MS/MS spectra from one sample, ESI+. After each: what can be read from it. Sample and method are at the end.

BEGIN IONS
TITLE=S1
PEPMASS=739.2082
301.0715 100 C16H13O6+
302.0737 13
644.0082 11
127.0390 9 C6H7O3+
145.0494 6 C6H9O4+
303.0843 5
133.0507 3
607.1633 2
115.0388 2
187.0603 2
289.0909 2
128.0414 2
608.1692 2
85.0286 2
END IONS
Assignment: [M+H]+ of C33H38O19; a weak lead is COc1cc(O)c2c(=O)c(OC3OC(COC(=O)CC(C)(O)CC(=O)O)C(O)C(O)C3OC3OCC(O)(CO)C3O)c(-c3ccc(O)cc3)oc2c1 or something close to it. Likely class: Flavonoids. (p = 0.51). Retention time: 4.4 min.

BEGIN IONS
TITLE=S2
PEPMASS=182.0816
140.0701 100 C7H10NO2+ (loss of C2H2O)
122.0602 55 C7H8NO+ (loss of C2H4O2)
94.0656 47 C6H8N+ (loss of C3H4O3)
95.0496 23 C6H7O+ (loss of C3H5NO2)
105.0340 17 C7H5O+ (loss of C2H7NO2)
77.0389 15 C6H5+
168.0644 12
67.0553 10 C5H7+
93.0560 8
113.9641 8
79.0537 7 C6H7+
80.0131 6 C4H2NO+
150.0529 6
97.9690 6
79.0360 5
96.9384 5
132.0700 4
END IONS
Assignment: Ion formula probably C9H12NO3+. May be an in-source fragment. (p = 0.59). Retention time: 3.3 min.

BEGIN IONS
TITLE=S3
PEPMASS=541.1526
541.1521 100 precursor
359.0952 26 C13H20NaO10+
360.1064 8 C15H20O10+•
409.1050 7
227.0518 6
539.2069 4
338.0320 4
END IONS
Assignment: Ion formula probably C22H30NaO14+. (p = 0.50). Retention time: 4.2 min.

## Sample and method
Source given for the study: food metagenome
Mass spectrometer: maXis
Material: food and beverage
Method: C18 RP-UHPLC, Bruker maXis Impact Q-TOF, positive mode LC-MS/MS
Extract: ethanol
Title: Global Foodomics dataset 3500
Keywords: food
